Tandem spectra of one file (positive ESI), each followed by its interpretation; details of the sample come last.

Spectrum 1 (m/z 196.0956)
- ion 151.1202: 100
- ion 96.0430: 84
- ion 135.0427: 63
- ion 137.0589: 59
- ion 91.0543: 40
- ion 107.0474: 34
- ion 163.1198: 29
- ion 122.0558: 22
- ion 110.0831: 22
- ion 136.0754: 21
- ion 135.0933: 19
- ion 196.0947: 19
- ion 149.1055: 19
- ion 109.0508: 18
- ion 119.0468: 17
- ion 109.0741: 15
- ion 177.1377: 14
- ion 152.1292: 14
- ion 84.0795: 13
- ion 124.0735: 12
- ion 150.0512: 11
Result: Likely formula C10H13NO3 ([M+H]+, ion C10H14NO3+). Confidence 0.71. It comes off at 0.6 min.
Peak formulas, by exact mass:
- 84.0795: C5H10N+ (loss of C5H4O3)
- 91.0543: C7H7+ (loss of C3H7NO3)
- 96.0430: C5H6NO+ (loss of C5H8O2)
- 107.0474: C7H7O+ (loss of C3H7NO2)
- 119.0468: C8H7O+ (loss of C2H7NO2)
- 124.0735: C7H10NO+ (loss of C3H4O2)
- 135.0427: C8H7O2+ (loss of C2H7NO)
- 136.0754: C8H10NO+ (loss of C2H4O2)
- 137.0589: C8H9O2+ (loss of C2H5NO)
- 196.0947: C10H14NO3+ (precursor)

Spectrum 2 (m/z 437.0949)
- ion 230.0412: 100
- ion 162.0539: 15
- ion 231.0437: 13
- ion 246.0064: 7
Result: Tentative composition C20H18N2NaO8+. Confidence 0.87. It comes off at 1.5 min.
Peak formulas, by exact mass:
- 162.0539: C9H8NO2+

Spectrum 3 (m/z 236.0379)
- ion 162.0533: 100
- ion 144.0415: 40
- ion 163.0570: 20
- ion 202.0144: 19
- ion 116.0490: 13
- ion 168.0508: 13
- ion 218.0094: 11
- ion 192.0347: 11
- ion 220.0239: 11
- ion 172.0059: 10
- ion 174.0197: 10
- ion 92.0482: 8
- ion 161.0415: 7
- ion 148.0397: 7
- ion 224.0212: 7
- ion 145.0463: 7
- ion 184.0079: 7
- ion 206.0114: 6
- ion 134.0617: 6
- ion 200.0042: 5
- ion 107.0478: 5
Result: By mass alone: 116.0490 C8H6N+. Tentative formulas, best first: C11H10NO3S+ (score 0.24, explains 48%). It comes off at 1.5 min.

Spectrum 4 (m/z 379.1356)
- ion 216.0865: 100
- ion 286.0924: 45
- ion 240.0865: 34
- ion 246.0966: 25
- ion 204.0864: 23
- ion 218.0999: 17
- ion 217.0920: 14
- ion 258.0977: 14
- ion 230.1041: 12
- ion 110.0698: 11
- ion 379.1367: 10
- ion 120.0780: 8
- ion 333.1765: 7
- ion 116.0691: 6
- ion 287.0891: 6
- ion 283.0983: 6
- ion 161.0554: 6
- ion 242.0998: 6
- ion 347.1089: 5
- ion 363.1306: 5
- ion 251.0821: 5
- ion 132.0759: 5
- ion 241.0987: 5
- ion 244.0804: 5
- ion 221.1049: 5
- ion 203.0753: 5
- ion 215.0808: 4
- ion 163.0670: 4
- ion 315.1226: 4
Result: Likely formula C15H18N6O6 ([M+H]+, ion C15H19N6O6+). Confidence 0.88. It comes off at 2.3 min.
Possible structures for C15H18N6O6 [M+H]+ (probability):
- COC(=O)NC(C(=O)O)C(O)Cc1c(C)nc2n(C)c3nc[nH]c3c(=O)n12 (in silico), p=0.22
- other, p=0.78
Peak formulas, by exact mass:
- 110.0698: C5H8N3+
- 116.0691: C5H10NO2+
- 120.0780: C8H10N+
- 132.0759: C4H10N3O2+
- 203.0753: C6H11N4O4+ (loss of C9H8N2O2)
- 215.0808: C12H11N2O2+ (loss of C3H8N4O4)
- 258.0977: C12H12N5O2+ (loss of C3H7NO4)
- 283.0983: C11H15N4O5+ (loss of C4H4N2O)
- 286.0924: C13H12N5O3+ (loss of C2H7NO3)
- 347.1089: C14H15N6O5+ (loss of CH4O)

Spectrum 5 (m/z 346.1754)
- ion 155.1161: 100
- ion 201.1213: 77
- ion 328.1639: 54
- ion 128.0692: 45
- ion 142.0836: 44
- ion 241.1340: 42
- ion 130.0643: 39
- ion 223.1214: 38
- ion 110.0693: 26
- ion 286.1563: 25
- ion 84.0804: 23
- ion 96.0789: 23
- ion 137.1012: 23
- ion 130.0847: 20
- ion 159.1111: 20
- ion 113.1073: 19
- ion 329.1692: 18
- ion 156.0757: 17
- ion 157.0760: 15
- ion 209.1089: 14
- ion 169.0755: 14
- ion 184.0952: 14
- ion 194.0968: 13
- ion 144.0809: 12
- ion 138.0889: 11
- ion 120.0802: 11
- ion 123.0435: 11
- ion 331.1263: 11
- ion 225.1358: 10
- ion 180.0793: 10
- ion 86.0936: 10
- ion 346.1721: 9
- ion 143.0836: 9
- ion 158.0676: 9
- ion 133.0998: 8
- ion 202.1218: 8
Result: Neutral losses: H2O to 328.1639. Tentative formulas, best first: C18H24N3O4+ (score 0.81, explains 87%). Top candidate: [M+H]+ of C18H23N3O4. Assuming C18H24N3O4+: main product ions: 328.1639 C18H22N3O3+, 225.1358 C15H17N2+, 223.1214 C15H15N2+, 201.1213 C9H17N2O3+, 184.0952 C9H14NO3+, 180.0793 C13H10N+, 169.0755 C11H9N2+, 159.1111 C7H15N2O2+, 157.0760 C10H9N2+, 156.0757 C6H10N3O2+, 155.1161 C8H15N2O+, 144.0809 C10H10N+, 143.0836 C11H11+, 142.0836 C7H12NO2+, 138.0889 C8H12NO+, 133.0998 C10H13+, 130.0847 C6H12NO2+, 130.0643 C9H8N+, 128.0692 C6H10NO2+, 123.0435 C7H7O2+, 120.0802 C8H10N+, 113.1073 C6H13N2+, 110.0693 C5H8N3+, 96.0789 C6H10N+, 84.0804 C5H10N+. It comes off at 2.5 min.

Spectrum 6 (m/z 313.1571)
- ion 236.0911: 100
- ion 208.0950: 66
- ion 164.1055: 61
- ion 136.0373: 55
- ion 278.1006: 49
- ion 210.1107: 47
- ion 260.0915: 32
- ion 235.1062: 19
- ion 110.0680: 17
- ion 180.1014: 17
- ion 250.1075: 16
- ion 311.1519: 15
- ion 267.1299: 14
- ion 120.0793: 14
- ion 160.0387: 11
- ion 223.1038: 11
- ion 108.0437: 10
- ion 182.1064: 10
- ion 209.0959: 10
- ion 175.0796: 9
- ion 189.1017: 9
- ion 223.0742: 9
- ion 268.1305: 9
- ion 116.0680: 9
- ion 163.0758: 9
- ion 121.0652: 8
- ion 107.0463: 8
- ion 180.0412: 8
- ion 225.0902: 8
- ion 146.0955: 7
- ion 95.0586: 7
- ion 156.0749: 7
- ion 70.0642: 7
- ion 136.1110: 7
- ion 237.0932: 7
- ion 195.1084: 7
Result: By mass alone: 146.0955 C10H12N+, 136.1110 C9H14N+, 116.0680 C5H10NO2+, 70.0642 C4H8N+. It comes off at 2.6 min.

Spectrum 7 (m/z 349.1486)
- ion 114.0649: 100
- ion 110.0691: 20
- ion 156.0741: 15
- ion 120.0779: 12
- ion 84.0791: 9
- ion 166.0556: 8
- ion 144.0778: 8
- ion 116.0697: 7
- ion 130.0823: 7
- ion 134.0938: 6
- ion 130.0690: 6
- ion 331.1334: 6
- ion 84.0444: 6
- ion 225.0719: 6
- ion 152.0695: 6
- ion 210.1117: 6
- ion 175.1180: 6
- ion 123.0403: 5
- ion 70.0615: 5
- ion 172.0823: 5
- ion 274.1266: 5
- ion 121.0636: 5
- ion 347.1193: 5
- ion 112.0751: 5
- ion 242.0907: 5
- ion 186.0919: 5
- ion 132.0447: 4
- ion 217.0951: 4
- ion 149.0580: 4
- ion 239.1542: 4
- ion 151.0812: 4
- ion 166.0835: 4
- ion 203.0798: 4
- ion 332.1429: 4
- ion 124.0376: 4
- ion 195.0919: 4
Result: By mass alone: 116.0697 C5H10NO2+, 84.0791 C5H10N+, 84.0444 C4H6NO+. Tentative formulas, best first: C16H21N4O5+ (score 0.21, explains 92%). It comes off at 2.6 min.

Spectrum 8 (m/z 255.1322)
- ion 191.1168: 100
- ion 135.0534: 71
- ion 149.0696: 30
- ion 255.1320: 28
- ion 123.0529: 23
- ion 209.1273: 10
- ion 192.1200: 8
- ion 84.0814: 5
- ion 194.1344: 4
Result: Tentative composition C12H19N2O4+. Confidence 0.68. It comes off at 2.7 min.
Peak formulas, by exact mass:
- 84.0814: C5H10N+ (loss of C7H9NO4)
- 123.0529: C6H7N2O+ (loss of C6H12O3)
- 135.0534: C7H7N2O+ (loss of C5H12O3)
- 149.0696: C8H9N2O+ (loss of C4H10O3)
- 191.1168: C11H15N2O+ (loss of CH2O2 + H2O)
- 209.1273: C11H17N2O2+ (loss of CH2O2)
- 255.1320: C12H19N2O4+ (precursor)

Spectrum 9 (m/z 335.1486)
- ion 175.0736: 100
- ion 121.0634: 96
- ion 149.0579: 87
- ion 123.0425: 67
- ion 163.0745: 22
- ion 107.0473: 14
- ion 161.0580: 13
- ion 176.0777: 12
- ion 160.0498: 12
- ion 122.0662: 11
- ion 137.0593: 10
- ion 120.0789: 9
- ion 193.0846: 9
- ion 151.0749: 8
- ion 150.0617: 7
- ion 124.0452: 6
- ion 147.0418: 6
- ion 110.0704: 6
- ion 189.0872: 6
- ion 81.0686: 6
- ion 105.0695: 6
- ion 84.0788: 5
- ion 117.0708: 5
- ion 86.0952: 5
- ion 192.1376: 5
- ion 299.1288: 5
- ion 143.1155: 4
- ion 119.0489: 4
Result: Likely formula C18H22O6 ([M+H]+, ion C18H23O6+). Confidence 0.90. It comes off at 2.8 min.
Peak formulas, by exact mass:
- 81.0686: C6H9+
- 105.0695: C8H9+
- 107.0473: C7H7O+
- 119.0489: C8H7O+
- 121.0634: C8H9O+
- 123.0425: C7H7O2+
- 137.0593: C8H9O2+ (loss of C10H14O4)
- 147.0418: C9H7O2+ (loss of C9H16O4)
- 149.0579: C9H9O2+ (loss of C9H14O4)
- 151.0749: C9H11O2+ (loss of C9H12O4)
- 161.0580: C10H9O2+ (loss of C8H14O4)
- 163.0745: C10H11O2+ (loss of C8H12O4)
- 175.0736: C11H11O2+ (loss of C7H12O4)
- 189.0872: C12H13O2+ (loss of C6H10O4)
- 193.0846: C11H13O3+ (loss of C7H10O3)

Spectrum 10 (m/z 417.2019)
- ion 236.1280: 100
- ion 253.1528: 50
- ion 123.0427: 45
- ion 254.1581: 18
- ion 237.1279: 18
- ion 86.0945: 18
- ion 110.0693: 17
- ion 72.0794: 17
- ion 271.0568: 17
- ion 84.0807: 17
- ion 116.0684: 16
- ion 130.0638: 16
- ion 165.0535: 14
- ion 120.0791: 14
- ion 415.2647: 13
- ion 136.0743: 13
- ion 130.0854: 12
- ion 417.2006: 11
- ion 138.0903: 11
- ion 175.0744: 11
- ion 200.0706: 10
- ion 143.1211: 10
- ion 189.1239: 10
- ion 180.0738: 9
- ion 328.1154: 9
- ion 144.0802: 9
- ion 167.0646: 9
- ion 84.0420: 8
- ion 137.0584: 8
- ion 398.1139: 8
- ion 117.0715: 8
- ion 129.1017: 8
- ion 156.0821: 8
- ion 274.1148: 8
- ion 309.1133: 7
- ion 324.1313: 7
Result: Tentative composition C22H29N2O6+. Confidence 0.52. It comes off at 3.1 min.
Possible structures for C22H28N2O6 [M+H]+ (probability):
- O=C(CCc1ccc(O)cc1O)NCCCCNC(=O)CCc1ccc(O)cc1O, p=0.16
- other, p=0.84
Peak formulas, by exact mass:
- 72.0794: C4H10N+
- 84.0420: C4H6NO+
- 84.0807: C5H10N+
- 86.0945: C5H12N+
- 116.0684: C5H10NO2+
- 120.0791: C8H10N+
- 123.0427: C7H7O2+
- 129.1017: C6H13N2O+
- 130.0638: C9H8N+
- 130.0854: C6H12NO2+
- 136.0743: C8H10NO+
- 137.0584: C8H9O2+
- 138.0903: C8H12NO+
- 144.0802: C10H10N+
- 165.0535: C9H9O3+
- 167.0646: C4H11N2O5+
- 175.0744: C11H11O2+
- 189.1239: C13H17O+
- 200.0706: C12H10NO2+
- 253.1528: C13H21N2O3+ (loss of C9H8O3)
- 271.0568: C15H11O5+ (loss of C7H18N2O)
- 328.1154: C18H18NO5+ (loss of C4H11NO)
- 417.2006: C22H29N2O6+ (precursor)

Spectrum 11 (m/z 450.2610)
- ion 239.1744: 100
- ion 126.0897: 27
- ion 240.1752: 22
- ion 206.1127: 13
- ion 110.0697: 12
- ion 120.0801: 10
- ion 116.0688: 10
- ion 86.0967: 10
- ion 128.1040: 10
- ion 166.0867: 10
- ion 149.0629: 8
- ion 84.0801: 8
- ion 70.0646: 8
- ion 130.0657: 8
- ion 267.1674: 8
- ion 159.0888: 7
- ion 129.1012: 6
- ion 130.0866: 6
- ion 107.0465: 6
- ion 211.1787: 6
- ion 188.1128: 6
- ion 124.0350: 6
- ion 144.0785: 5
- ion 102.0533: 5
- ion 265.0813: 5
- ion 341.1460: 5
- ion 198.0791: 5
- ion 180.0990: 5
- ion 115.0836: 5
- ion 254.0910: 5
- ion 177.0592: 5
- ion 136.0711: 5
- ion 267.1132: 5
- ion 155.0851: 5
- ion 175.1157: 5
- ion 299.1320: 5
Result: Likely formula C23H35N3O6 ([M+H]+, ion C23H36N3O6+). This scan alone may not settle the call. Confidence 0.78. It comes off at 3.2 min.
Peak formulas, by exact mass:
- 70.0646: C4H8N+
- 84.0801: C5H10N+
- 86.0967: C5H12N+
- 102.0533: C4H8NO2+
- 110.0697: C5H8N3+
- 116.0688: C5H10NO2+
- 120.0801: C8H10N+
- 126.0897: C7H12NO+
- 128.1040: C7H14NO+
- 129.1012: C6H13N2O+
- 136.0711: C3H10N3O3+
- 144.0785: C10H10N+
- 155.0851: C12H11+
- 159.0888: C10H11N2+
- 180.0990: C10H14NO2+
- 211.1787: C12H23N2O+
- 265.0813: C12H13N2O5+ (loss of C11H23NO)
- 267.1674: C14H23N2O3+ (loss of C9H13NO3)

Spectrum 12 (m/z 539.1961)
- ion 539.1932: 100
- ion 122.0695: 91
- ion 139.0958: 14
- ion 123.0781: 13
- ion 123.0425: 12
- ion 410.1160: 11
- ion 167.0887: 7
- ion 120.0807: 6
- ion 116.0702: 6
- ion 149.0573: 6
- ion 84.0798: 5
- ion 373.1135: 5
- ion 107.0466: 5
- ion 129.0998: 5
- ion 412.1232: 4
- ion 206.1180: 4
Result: By mass alone: 116.0702 C5H10NO2+, 84.0798 C5H10N+. Tentative formulas, best first: C33H28N2NaO4+ (score 0.26, explains 97%). It comes off at 3.2 min.

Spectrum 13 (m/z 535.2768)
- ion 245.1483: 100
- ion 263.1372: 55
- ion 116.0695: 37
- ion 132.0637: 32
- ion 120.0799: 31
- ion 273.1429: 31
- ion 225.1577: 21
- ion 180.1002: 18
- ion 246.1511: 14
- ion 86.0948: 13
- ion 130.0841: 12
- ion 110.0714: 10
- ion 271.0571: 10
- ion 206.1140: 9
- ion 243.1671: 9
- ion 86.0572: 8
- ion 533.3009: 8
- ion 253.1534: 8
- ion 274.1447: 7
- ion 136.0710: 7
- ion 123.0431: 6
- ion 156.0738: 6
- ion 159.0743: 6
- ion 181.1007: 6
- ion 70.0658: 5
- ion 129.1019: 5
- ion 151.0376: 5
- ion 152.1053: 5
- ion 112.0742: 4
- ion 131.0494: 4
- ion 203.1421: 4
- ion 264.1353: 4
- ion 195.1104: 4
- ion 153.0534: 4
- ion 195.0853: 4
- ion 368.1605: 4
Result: By mass alone: 132.0637 C5H10NO3+, 120.0799 C8H10N+, 116.0695 C5H10NO2+, 86.0948 C5H12N+, 70.0658 C4H8N+. It comes off at 3.4 min.

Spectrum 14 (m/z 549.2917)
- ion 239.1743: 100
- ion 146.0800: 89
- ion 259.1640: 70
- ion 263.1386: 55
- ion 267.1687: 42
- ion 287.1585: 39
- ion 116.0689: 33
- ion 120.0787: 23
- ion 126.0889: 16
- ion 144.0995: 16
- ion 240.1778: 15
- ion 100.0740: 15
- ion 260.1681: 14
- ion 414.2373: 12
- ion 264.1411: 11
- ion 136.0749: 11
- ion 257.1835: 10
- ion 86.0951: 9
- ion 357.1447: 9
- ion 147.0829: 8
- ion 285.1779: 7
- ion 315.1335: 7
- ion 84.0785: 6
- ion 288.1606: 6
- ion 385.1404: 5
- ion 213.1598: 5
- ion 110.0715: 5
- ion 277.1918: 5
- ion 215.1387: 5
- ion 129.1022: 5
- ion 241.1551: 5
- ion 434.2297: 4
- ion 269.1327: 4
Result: Likely formula C27H40N4O8 ([M+H]+, ion C27H41N4O8+). This scan alone may not settle the call. Confidence 0.90. It comes off at 3.5 min.
Peak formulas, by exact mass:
- 84.0785: C5H10N+
- 86.0951: C5H12N+
- 100.0740: C5H10NO+
- 116.0689: C5H10NO2+
- 120.0787: C8H10N+
- 129.1022: C6H13N2O+
- 136.0749: C8H10NO+
- 144.0995: C7H14NO2+
- 146.0800: C6H12NO3+
- 213.1598: C16H21+
- 239.1743: C13H23N2O2+
- 241.1551: C17H21O+
- 257.1835: C13H25N2O3+
- 277.1918: C21H25+
- 285.1779: C14H25N2O4+
- 315.1335: C17H19N2O4+
- 357.1447: C24H21O3+ (loss of C3H20N4O5)

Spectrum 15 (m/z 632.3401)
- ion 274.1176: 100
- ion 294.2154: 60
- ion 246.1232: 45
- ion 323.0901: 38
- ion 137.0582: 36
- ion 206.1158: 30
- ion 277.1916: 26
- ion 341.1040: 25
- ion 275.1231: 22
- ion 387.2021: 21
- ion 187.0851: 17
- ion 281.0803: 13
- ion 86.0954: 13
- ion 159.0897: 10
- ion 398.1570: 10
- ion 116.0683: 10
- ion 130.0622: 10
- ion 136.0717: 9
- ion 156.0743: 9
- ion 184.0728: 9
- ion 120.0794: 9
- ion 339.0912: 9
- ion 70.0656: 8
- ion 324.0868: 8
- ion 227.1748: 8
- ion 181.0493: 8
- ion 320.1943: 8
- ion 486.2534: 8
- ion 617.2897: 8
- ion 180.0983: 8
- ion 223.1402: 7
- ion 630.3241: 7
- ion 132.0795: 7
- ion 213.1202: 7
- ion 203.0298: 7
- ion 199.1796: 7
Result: [M+H]+ of C30H45N7O8; a weak lead is CCC(C)C(NC(=O)C(CC(C)C)NC(=O)C(Cc1c[nH]c2ccccc12)NC(=O)C(N)CO)C(=O)NC(CC(N)=O)C(=O)O or something close to it. This scan alone may not settle the call. Confidence 0.51. It comes off at 3.6 min.
Possible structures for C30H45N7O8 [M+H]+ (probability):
- CCC(C)C(NC(=O)C(CC(C)C)NC(=O)C(Cc1c[nH]c2ccccc12)NC(=O)C(N)CO)C(=O)NC(CC(N)=O)C(=O)O, p=0.11
- CC(C)CC(NC(=O)C(CC(C)C)NC(=O)C(Cc1c[nH]c2ccccc12)NC(=O)C(N)CO)C(=O)NC(CC(N)=O)C(=O)O (in silico), p=0.03
- other, p=0.86
Peak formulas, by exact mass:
- 70.0656: C4H8N+
- 86.0954: C5H12N+
- 120.0794: C8H10N+
- 130.0622: C9H8N+
- 132.0795: C9H10N+
- 137.0582: C8H9O2+
- 156.0743: C6H10N3O2+
- 159.0897: C10H11N2+
- 184.0728: C12H10NO+
- 187.0851: C11H11N2O+
- 199.1796: C11H23N2O+
- 206.1158: C12H16NO2+
- 213.1202: C10H17N2O3+
- 277.1916: C21H25+
- 294.2154: C16H28N3O2+

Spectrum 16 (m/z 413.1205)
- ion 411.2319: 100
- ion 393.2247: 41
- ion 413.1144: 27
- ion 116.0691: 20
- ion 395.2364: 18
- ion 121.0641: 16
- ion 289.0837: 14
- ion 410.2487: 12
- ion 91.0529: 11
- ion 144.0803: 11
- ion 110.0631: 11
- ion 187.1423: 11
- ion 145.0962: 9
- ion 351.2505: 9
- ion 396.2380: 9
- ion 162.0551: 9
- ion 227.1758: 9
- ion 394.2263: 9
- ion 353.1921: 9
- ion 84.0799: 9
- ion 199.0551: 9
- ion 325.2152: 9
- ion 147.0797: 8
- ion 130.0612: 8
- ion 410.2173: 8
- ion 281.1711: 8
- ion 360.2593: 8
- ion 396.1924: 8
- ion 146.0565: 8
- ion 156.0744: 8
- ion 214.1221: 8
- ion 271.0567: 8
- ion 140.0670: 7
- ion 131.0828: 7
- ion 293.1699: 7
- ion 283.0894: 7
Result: By mass alone: 116.0691 C5H10NO2+, 84.0799 C5H10N+. It comes off at 3.8 min.

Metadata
Organism: Mus musculus
MS platform: maXis
Health: healthy
Extract: 50% methanol
Time: day 15
Material: feces
Method: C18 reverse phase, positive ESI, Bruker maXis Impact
Treatment: Salmonella infection
Sex: male
Study: SEED - Mouse Fecal Samples
MassIVE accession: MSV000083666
